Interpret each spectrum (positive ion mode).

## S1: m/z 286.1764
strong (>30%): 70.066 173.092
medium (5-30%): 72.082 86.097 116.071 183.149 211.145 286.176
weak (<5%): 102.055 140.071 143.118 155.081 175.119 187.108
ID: Tentatively Ile-Pro-Gly, CCC(C)C(N)C(=O)N1CCCC1C(=O)NCC(=O)O or a related isomer (C13H23N3O4, [M+H]+). Class: Carboxylic acids and derivatives. Retention time: 329 s.
Chance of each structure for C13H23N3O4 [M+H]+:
  Leu-Pro-Gly, CC(C)CC(N)C(=O)N1CCCC1C(=O)NCC(=O)O (0.30)
  Ile-Pro-Gly, CCC(C)C(N)C(=O)N1CCCC1C(=O)NCC(=O)O (0.10)
  other (0.60)
Peaks:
  m/z 70.066 C4H8N+
  m/z 72.082 C4H10N+
  m/z 86.097 C5H12N+
  m/z 116.071 C5H10NO2+
  m/z 143.118 C7H15N2O+
  m/z 173.092 C7H13N2O3+
  m/z 183.149 C10H19N2O+
  m/z 211.145 C11H19N2O2+
  m/z 286.176 C13H24N3O4+ (precursor)

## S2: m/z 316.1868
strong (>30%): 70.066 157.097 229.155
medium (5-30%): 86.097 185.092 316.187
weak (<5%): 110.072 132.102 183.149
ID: Tentatively Ser-Pro-Ile, CCC(C)C(NC(=O)C1CCCN1C(=O)C(N)CO)C(=O)O or a related isomer (C14H25N3O5, [M+H]+). Retention time: 437 s.
Chance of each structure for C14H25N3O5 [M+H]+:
  Ser-Pro-Ile, CCC(C)C(NC(=O)C1CCCN1C(=O)C(N)CO)C(=O)O (0.56)
  Ser-Pro-Leu, CC(C)CC(NC(=O)C1CCCN1C(=O)C(N)CO)C(=O)O (0.10)
  other (0.34)
Peaks:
  m/z 70.066 C4H8N+
  m/z 86.097 C5H12N+
  m/z 110.072 C5H8N3+
  m/z 132.102 C6H14NO2+
  m/z 157.097 C7H13N2O2+
  m/z 185.092 C8H13N2O3+
  m/z 229.155 C11H21N2O3+
  m/z 316.187 C14H26N3O5+ (precursor)

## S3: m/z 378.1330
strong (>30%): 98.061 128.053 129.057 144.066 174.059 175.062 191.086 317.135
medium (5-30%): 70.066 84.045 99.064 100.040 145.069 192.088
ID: Best ion formula, uncertain: C14H24N3O7S+. Retention time: 395 s.
Peaks:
  m/z 70.066 C4H8N+
  m/z 84.045 C4H6NO+
  m/z 98.061 C5H8NO+
  m/z 100.040 C4H6NO2+
  m/z 128.053 C6H10NS+
  m/z 129.057 C9H7N+•
  m/z 144.066 C6H10NO3+
  m/z 145.069 C7H13OS+
  m/z 174.059 C7H12NO2S+
  m/z 191.086 C7H15N2O2S+
  m/z 192.088 C7H14NO5+
  m/z 317.135 C13H21N2O7+

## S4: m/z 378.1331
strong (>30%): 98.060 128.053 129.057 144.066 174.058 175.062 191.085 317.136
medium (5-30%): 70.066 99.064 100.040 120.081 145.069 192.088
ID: Best ion formula, uncertain: C14H24N3O7S+. Retention time: 411 s.
Peaks:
  m/z 70.066 C4H8N+
  m/z 98.060 C5H8NO+
  m/z 100.040 C4H6NO2+
  m/z 120.081 C8H10N+
  m/z 128.053 C6H10NS+
  m/z 129.057 C9H7N+•
  m/z 144.066 C6H10NO3+
  m/z 174.058 C7H12NO2S+
  m/z 191.085 C7H15N2O2S+
  m/z 317.136 C13H21N2O7+

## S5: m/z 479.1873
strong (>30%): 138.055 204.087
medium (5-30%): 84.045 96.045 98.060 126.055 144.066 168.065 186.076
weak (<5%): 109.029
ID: [M+H-H2O]+ of C19H32N2O13; probably (NAG)(NAM)-None, CC(=O)NC1C(OC2C(CO)OC(O)C(NC(C)=O)C2OC(C)C(=O)O)OC(CO)C(O)C1O or a near isomer. Class: Organooxygen compounds. Retention time: 431 s.
Chance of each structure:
  (NAG)(NAM)-None, CC(=O)NC1C(OC2C(CO)OC(O)C(NC(C)=O)C2OC(C)C(=O)O)OC(CO)C(O)C1O as [M+H-H2O]+ (0.24)
  (NAG)(anNAM)-None, CC(=O)NC1C(OC2C3COC(O3)C(NC(C)=O)C2OC(C)C(=O)O)OC(CO)C(O)C1O as [M+H]+ (0.07)
  beta-MurNAc-(1->4)-GlcpNAc, CC(=O)NC1C(O)OC(CO)C(OC2OC(CO)C(O)C(OC(C)C(=O)O)C2NC(C)=O)C1O as [M+H-H2O]+ (0.07)
  CC(=O)NC1C(OC(=O)C(C)OC2C(O)C(CO)OC(O)C2NC(C)=O)OC(CO)C(O)C1O as [M+H-H2O]+ (0.03)
  other (0.59)
Peaks:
  m/z 84.045 C4H6NO+
  m/z 96.045 C5H6NO+
  m/z 98.060 C5H8NO+
  m/z 126.055 C6H8NO2+
  m/z 138.055 C7H8NO2+
  m/z 144.066 C6H10NO3+
  m/z 168.065 C8H10NO3+
  m/z 186.076 C8H12NO4+
  m/z 204.087 C8H14NO5+

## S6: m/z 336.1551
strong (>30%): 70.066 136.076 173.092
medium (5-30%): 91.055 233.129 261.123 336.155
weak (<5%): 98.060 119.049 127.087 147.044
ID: Tentatively Tyr-Pro-Gly, NC(Cc1ccc(O)cc1)C(=O)N1CCCC1C(=O)NCC(=O)O or a related isomer (C16H21N3O5, [M+H]+). Class: Carboxylic acids and derivatives. Retention time: 327 s.
Chance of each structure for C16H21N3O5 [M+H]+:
  Tyr-Pro-Gly, NC(Cc1ccc(O)cc1)C(=O)N1CCCC1C(=O)NCC(=O)O (0.69)
  other (0.31)
Peaks:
  m/z 70.066 C4H8N+
  m/z 91.055 C7H7+
  m/z 119.049 C8H7O+
  m/z 136.076 C8H10NO+
  m/z 173.092 C7H13N2O3+
  m/z 233.129 C13H17N2O2+
  m/z 261.123 C14H17N2O3+
  m/z 336.155 C16H22N3O5+ (precursor)

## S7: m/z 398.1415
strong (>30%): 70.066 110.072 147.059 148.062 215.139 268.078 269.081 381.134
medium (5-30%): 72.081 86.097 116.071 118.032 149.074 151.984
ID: By mass alone: 116.071 C5H10NO2+, 110.072 C5H8N3+, 86.097 C5H12N+, 72.081 C4H10N+, 70.066 C4H8N+. Possible markers: 110.072 (histidine immonium), 70.066 (proline immonium). Ranked ion formulas (unconfirmed): C14H28N3O6S2+ (85% of fragment height). Retention time: 434 s.

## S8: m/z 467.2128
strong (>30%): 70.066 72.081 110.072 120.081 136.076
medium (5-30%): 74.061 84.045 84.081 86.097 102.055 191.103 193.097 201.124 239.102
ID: By mass alone: 136.076 C8H10NO+, 120.081 C8H10N+, 110.072 C5H8N3+, 102.055 C4H8NO2+, 86.097 C5H12N+, 84.081 C5H10N+, 84.045 C4H6NO+, 74.061 C3H8NO+, 72.081 C4H10N+, 70.066 C4H8N+. Possible markers: 136.076 (tyrosine immonium), 120.081 (phenylalanine immonium), 110.072 (histidine immonium). Ranked ion formulas (unconfirmed): C21H31N4O8+ (95% of fragment height). Retention time: 450 s.

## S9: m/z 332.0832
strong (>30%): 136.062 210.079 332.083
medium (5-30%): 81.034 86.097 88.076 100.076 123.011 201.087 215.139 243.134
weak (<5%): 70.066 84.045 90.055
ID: By mass alone: 136.062 C5H6N5+, 100.076 C5H10NO+, 90.055 C3H8NO2+, 88.076 C4H10NO+, 86.097 C5H12N+, 84.045 C4H6NO+, 81.034 C5H5O+, 70.066 C4H8N+. Possible markers: 136.062 (protonated adenine), 86.097 (leucine or isoleucine immonium). Retention time: 292 s.

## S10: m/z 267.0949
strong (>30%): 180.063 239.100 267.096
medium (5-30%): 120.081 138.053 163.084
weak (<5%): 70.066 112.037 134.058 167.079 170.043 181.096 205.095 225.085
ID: C10H16N2NaO5+; most likely C10H16N2O5 as [M+Na]+. No structure assigned. Class: Carboxylic acids and derivatives. This ion alone may not settle the call. Retention time: 336 s.
Peaks:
  m/z 120.081 C8H10N+
  m/z 138.053 C5H9NNaO2+
  m/z 163.084 C7H12N2NaO+
  m/z 167.079 C6H12N2NaO2+
  m/z 180.063 C7H11NNaO3+
  m/z 205.095 C9H14N2NaO2+
  m/z 239.100 C9H16N2NaO4+
  m/z 267.096 C10H16N2NaO5+ (precursor)

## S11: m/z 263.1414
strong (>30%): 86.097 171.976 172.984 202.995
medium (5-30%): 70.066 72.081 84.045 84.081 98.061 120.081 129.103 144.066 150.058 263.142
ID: By mass alone: 144.066 C6H10NO3+, 129.103 C6H13N2O+, 98.061 C5H8NO+, 86.097 C5H12N+, 84.081 C5H10N+, 84.045 C4H6NO+, 72.081 C4H10N+, 70.066 C4H8N+. Possible markers: 86.097 (leucine or isoleucine immonium), 70.066 (proline immonium). Retention time: 401 s.

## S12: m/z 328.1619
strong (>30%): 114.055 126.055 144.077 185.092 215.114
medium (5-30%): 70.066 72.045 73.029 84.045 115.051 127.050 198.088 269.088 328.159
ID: By mass alone: 144.077 C5H10N3O2+, 127.050 C5H7N2O2+, 126.055 C6H8NO2+, 115.051 C4H7N2O2+, 114.055 C5H8NO2+, 84.045 C4H6NO+, 73.029 C3H5O2+, 72.045 C3H6NO+, 70.066 C4H8N+. Ranked ion formulas (unconfirmed): C13H22N5O5+ (94% of fragment height). Retention time: 319 s.

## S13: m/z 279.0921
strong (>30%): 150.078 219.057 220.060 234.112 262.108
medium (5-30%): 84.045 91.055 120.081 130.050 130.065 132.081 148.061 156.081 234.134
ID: By mass alone: 148.061 C5H10NO4+, 132.081 C9H10N+, 130.065 C9H8N+, 120.081 C8H10N+, 84.045 C4H6NO+. Possible markers: 120.081 (phenylalanine immonium). Retention time: 305 s.

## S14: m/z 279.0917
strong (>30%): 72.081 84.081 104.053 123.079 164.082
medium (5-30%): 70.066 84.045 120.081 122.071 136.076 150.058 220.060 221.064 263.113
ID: By mass alone: 136.076 C8H10NO+, 122.071 C6H8N3+, 120.081 C8H10N+, 84.081 C5H10N+, 84.045 C4H6NO+, 72.081 C4H10N+. Possible markers: 120.081 (phenylalanine immonium), 84.081 (lysine or pipecolate immonium). Ranked ion formulas (unconfirmed): C12H15N4O2S+ (81% of fragment height). Retention time: 303 s.

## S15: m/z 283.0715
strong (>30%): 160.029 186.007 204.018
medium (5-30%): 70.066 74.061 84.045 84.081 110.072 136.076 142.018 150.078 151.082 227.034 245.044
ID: By mass alone: 150.078 C6H8N5+, 110.072 C5H8N3+, 84.081 C5H10N+, 84.045 C4H6NO+, 74.061 C3H8NO+. Retention time: 395 s.

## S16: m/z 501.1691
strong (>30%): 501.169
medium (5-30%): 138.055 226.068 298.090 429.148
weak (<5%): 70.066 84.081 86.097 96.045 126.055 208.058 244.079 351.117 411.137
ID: Likely (NAG)(anNAM)-None, CC(=O)NC1C(OC2C3COC(O3)C(NC(C)=O)C2OC(C)C(=O)O)OC(CO)C(O)C1O (C19H30N2O12, [M+Na]+). Retention time: 433 s.
Chance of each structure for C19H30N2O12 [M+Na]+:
  (NAG)(anNAM)-None, CC(=O)NC1C(OC2C3COC(O3)C(NC(C)=O)C2OC(C)C(=O)O)OC(CO)C(O)C1O (0.76)
  other (0.24)
Peaks:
  m/z 70.066 C4H8N+
  m/z 84.081 C5H10N+
  m/z 86.097 C5H12N+
  m/z 96.045 C5H6NO+
  m/z 126.055 C6H8NO2+
  m/z 138.055 C7H8NO2+
  m/z 208.058 C8H11NNaO4+
  m/z 226.068 C8H13NNaO5+
  m/z 244.079 C8H15NNaO6+
  m/z 298.090 C11H17NNaO7+
  m/z 351.117 C14H20N2NaO7+
  m/z 411.137 C16H24N2NaO9+
  m/z 429.148 C16H26N2NaO10+
  m/z 501.169 C19H30N2NaO12+ (precursor)

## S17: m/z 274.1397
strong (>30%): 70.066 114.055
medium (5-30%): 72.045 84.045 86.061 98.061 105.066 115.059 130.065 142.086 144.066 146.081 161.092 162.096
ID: Best ion formula, uncertain: C11H20N3O5+. Retention time: 302 s.
Peaks:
  m/z 70.066 C4H8N+
  m/z 72.045 C3H6NO+
  m/z 84.045 C4H6NO+
  m/z 86.061 C4H8NO+
  m/z 98.061 C5H8NO+
  m/z 105.066 C3H9N2O2+
  m/z 114.055 C5H8NO2+
  m/z 130.065 C9H8N+
  m/z 142.086 C7H12NO2+
  m/z 144.066 C6H10NO3+
  m/z 146.081 C6H12NO3+
  m/z 161.092 C6H13N2O3+

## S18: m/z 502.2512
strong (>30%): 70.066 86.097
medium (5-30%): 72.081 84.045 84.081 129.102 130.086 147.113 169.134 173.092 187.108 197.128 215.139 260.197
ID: C21H36N5O9+; most likely C21H35N5O9 as [M+H]+. No structure assigned. A better scan would help confirm this. Retention time: 446 s.
Peaks:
  m/z 70.066 C4H8N+
  m/z 72.081 C4H10N+
  m/z 84.045 C4H6NO+
  m/z 84.081 C5H10N+
  m/z 86.097 C5H12N+
  m/z 129.102 C6H13N2O+
  m/z 130.086 C6H12NO2+
  m/z 147.113 C6H15N2O2+
  m/z 169.134 C9H17N2O+
  m/z 173.092 C7H13N2O3+
  m/z 187.108 C8H15N2O3+
  m/z 197.128 C10H17N2O2+
  m/z 215.139 C10H19N2O3+
  m/z 260.197 C12H26N3O3+

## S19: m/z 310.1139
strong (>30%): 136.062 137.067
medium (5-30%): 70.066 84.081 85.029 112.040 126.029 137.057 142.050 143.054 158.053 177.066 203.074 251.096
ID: Best ion formula, uncertain: C12H16N5O5+. Retention time: 293 s.
Chance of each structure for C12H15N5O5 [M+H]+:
  CC(=O)OCC1OC(n2cnc3c(N)ncnc32)C(O)C1O (0.30)
  CC(=O)OC1C(CO)OC(n2cnc3c(N)ncnc32)C1O (0.06)
  Nc1ncnc2c1ncn2C1OC(CCC(=O)O)C(O)C1O (0.03)
  other (0.61)
Peaks:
  m/z 70.066 C4H8N+
  m/z 84.081 C5H10N+
  m/z 85.029 C4H5O2+
  m/z 112.040 C5H6NO2+
  m/z 126.029 C4H4N3O2+
  m/z 136.062 C5H6N5+
  m/z 142.050 C6H8NO3+
  m/z 177.066 C9H9N2O2+

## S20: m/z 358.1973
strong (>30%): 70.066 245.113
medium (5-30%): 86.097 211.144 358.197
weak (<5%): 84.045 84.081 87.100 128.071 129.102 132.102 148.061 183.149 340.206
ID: Tentatively Ile-Pro-Glu, CCC(C)C(N)C(=O)N1CCCC1C(=O)NC(CCC(=O)O)C(=O)O or a related isomer (C16H27N3O6, [M+H]+). Retention time: 412 s.
Chance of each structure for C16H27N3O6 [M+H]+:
  Ile-Pro-Glu, CCC(C)C(N)C(=O)N1CCCC1C(=O)NC(CCC(=O)O)C(=O)O (0.13)
  Leu-Pro-Glu, CC(C)CC(N)C(=O)N1CCCC1C(=O)NC(CCC(=O)O)C(=O)O (0.10)
  other (0.77)
Peaks:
  m/z 70.066 C4H8N+
  m/z 86.097 C5H12N+
  m/z 211.144 C11H19N2O2+
  m/z 245.113 C10H17N2O5+
  m/z 358.197 C16H28N3O6+ (precursor)

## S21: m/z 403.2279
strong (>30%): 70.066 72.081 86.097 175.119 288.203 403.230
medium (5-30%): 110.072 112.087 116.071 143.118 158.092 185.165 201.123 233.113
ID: By mass alone: 158.092 C6H12N3O2+, 143.118 C7H15N2O+, 116.071 C5H10NO2+, 112.087 C5H10N3+, 110.072 C5H8N3+, 86.097 C5H12N+, 72.081 C4H10N+, 70.066 C4H8N+. Possible markers: 86.097 (leucine or isoleucine immonium), 70.066 (proline immonium). Retention time: 438 s.

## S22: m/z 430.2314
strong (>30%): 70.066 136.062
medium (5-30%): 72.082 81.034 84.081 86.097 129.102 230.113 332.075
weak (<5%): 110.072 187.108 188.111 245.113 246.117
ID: By mass alone: 136.062 C5H6N5+, 129.102 C6H13N2O+, 86.097 C5H12N+, 84.081 C5H10N+, 81.034 C5H5O+, 70.066 C4H8N+. Possible markers: 136.062 (protonated adenine), 84.081 (lysine or pipecolate immonium), 70.066 (proline immonium). Retention time: 434 s.

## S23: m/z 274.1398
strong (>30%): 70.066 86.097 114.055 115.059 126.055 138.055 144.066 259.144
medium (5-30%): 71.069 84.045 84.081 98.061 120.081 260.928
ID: Best ion formula, uncertain: C11H20N3O5+. A better scan would help confirm this. Retention time: 298 s.
Peaks:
  m/z 70.066 C4H8N+
  m/z 84.045 C4H6NO+
  m/z 84.081 C5H10N+
  m/z 86.097 C5H12N+
  m/z 98.061 C5H8NO+
  m/z 114.055 C5H8NO2+
  m/z 120.081 C8H10N+
  m/z 126.055 C6H8NO2+
  m/z 138.055 C7H8NO2+
  m/z 144.066 C6H10NO3+

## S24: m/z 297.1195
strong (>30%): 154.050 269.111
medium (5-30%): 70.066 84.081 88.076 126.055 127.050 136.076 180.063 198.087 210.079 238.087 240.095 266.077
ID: By mass alone: 154.050 C7H8NO3+, 136.076 C8H10NO+, 127.050 C5H7N2O2+, 126.055 C6H8NO2+, 88.076 C4H10NO+, 84.081 C5H10N+. Retention time: 301 s.

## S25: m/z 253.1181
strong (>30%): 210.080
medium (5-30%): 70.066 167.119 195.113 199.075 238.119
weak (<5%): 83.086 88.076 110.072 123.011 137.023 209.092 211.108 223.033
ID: Composition C12H17N2O4+; not identified further. A better scan would help confirm this. Much of the strong signal is not assigned to this ion. Retention time: 319 s.

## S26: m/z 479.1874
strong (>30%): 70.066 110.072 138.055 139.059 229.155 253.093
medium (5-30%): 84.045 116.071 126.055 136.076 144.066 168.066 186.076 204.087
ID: Best ion formula, uncertain: C19H31N2O12+. Retention time: 436 s.
Peaks:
  m/z 70.066 C4H8N+
  m/z 84.045 C4H6NO+
  m/z 116.071 C5H10NO2+
  m/z 126.055 C6H8NO2+
  m/z 136.076 C8H10NO+
  m/z 138.055 C7H8NO2+
  m/z 144.066 C6H10NO3+
  m/z 168.066 C8H10NO3+
  m/z 186.076 C8H12NO4+
  m/z 204.087 C8H14NO5+
  m/z 229.155 C11H21N2O3+
  m/z 253.093 C9H17O8+

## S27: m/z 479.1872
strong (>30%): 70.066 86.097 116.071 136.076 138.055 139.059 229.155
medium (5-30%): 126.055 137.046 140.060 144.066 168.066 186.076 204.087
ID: Best ion formula, uncertain: C19H31N2O12+. Retention time: 433 s.
Peaks:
  m/z 70.066 C4H8N+
  m/z 86.097 C5H12N+
  m/z 116.071 C5H10NO2+
  m/z 126.055 C6H8NO2+
  m/z 136.076 C8H10NO+
  m/z 138.055 C7H8NO2+
  m/z 144.066 C6H10NO3+
  m/z 168.066 C8H10NO3+
  m/z 186.076 C8H12NO4+
  m/z 204.087 C8H14NO5+
  m/z 229.155 C11H21N2O3+

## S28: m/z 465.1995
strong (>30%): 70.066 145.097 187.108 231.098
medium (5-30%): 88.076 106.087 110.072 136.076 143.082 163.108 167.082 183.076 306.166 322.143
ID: By mass alone: 167.082 C8H11N2O2+, 163.108 C6H15N2O3+, 145.097 C6H13N2O2+, 143.082 C6H11N2O2+, 136.076 C8H10NO+, 110.072 C5H8N3+, 106.087 C4H12NO2+, 88.076 C4H10NO+, 70.066 C4H8N+. Possible markers: 136.076 (tyrosine immonium), 70.066 (proline immonium). Ranked ion formulas (unconfirmed): C22H25N8O4+ (93% of fragment height). Retention time: 442 s.

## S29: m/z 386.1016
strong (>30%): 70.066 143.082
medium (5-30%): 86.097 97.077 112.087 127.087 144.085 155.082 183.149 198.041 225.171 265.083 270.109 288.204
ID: By mass alone: 155.082 C7H11N2O2+, 143.082 C6H11N2O2+, 127.087 C6H11N2O+, 112.087 C5H10N3+, 97.077 C5H9N2+, 86.097 C5H12N+, 70.066 C4H8N+. Possible markers: 86.097 (leucine or isoleucine immonium), 70.066 (proline immonium). Retention time: 382 s.

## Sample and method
Species: Streptomyces clavuligerus
Acquired on: Q Exactive
Sample metadata: genotype: nocE overexpression; extract: methanol
Study: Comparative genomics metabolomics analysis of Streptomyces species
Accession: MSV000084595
